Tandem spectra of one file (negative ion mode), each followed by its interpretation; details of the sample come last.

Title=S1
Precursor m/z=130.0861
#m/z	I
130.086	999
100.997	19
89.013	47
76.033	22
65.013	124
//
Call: Ion formula probably C6H12NO2-. RT 426 s. CE 35.

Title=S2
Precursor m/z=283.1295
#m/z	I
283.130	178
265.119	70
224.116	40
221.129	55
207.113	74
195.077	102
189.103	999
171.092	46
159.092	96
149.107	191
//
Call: Ion formula C13H19N2O5-; adduct and structure open. This ion alone may not settle the call. The spectrum may be mixed. RT 432 s. CE 35.

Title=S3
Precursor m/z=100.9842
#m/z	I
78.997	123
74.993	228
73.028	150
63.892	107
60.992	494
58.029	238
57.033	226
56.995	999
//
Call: Neutral losses: CO2 to 56.995. RT 436 s. CE 35.

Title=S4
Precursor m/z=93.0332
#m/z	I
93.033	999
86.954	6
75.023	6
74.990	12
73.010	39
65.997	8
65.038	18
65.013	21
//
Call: Neutral losses: H2O to 75.023, CO to 65.038. Low-mass fragments fit 65.038 C5H5-. RT 437 s. CE 35.

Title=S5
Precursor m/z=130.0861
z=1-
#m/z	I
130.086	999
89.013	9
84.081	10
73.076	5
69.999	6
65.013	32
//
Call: Neutral losses: CH2O2 to 84.081. Low-mass fragments fit 84.081 C5H10N-, 73.076 C3H9N2-. RT 437 s. CE 35.

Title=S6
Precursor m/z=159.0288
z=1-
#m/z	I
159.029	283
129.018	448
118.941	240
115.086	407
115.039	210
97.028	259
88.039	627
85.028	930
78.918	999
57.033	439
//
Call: Ion C6H7O5-, likely [M-H]- of C6H8O5; structure open. RT 438 s. CE 35.

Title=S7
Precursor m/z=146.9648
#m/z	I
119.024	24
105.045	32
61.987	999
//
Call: Likely inorganic or metal-containing ion. This scan alone may not settle the call. RT 439 s. CE 35.

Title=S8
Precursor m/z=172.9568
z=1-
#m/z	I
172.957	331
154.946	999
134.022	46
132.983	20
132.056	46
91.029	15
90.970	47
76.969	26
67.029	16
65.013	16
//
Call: Tentative formulas, best first: C5H2ClN2OS- 0.39. RT 439 s. CE 35.

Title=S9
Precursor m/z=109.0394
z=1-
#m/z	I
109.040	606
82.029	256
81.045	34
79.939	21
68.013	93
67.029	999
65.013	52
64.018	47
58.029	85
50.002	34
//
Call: Neutral losses: HCN to 82.029, C2H2O to 67.029. Low-mass fragments fit 82.029 C4H4NO-, 68.013 C3H2NO-, 67.029 C3H3N2-. RT 440 s. CE 35.

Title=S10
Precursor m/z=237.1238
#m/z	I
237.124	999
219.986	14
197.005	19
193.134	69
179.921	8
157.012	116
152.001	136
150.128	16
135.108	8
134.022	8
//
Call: Low-mass fragments fit 150.128 C10H16N-. RT 440 s. CE 35.

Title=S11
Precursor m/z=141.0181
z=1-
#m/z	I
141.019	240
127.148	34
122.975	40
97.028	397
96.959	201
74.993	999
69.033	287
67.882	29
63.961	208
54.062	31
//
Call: Ion formula probably C6H5O4-. This ion alone may not settle the call. RT 442 s. CE 35.

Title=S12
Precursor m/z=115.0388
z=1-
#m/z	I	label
115.039	170	C5H7O3- precursor
97.930	82
97.028	59	C5H5O2- (loss of H2O)
81.056	54
74.992	97
73.039	127
71.049	184	C4H7O- (loss of CO2)
71.013	132	C3H3O2- (loss of C2H4O)
59.013	999	C2H3O2- (loss of C3H4O)
//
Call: Ion C5H7O3-, likely [M-H]- of C5H8O3; structure open. The spectrum may be mixed. RT 443 s. CE 35.
Chance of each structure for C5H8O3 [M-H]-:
  5-oxopentanoate, O=CCCCC(=O)O 25%
  other 75%

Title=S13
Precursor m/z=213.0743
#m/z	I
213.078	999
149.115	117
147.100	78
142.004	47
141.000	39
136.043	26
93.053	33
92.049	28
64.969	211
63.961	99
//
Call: Low-mass fragments fit 92.049 C6H6N-. The spectrum may be mixed. RT 444 s. CE 35.

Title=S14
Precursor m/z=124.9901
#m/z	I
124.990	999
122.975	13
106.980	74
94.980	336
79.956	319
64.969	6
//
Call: Likely inorganic or metal-containing ion. RT 444 s. CE 35.

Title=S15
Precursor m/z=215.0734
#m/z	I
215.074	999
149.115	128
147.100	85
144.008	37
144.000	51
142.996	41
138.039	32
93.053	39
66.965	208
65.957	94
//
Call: Unknown. RT 444 s. CE 35.

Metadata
Acquired on: Q Exactive
Preparation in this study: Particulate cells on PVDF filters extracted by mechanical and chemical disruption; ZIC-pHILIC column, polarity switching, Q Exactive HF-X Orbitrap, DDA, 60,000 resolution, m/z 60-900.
Dose: 90 nM
Time: 96 hours
Material: marine particulate matter on filter
Latitude and longitude as deposited: 48.15 N, 123.01 W
Treatment: 13C7,15N-labelled homarine
Method: HILIC negative mode DDA
Setting: Puget Sound seawater, 8 m depth, summer
Project: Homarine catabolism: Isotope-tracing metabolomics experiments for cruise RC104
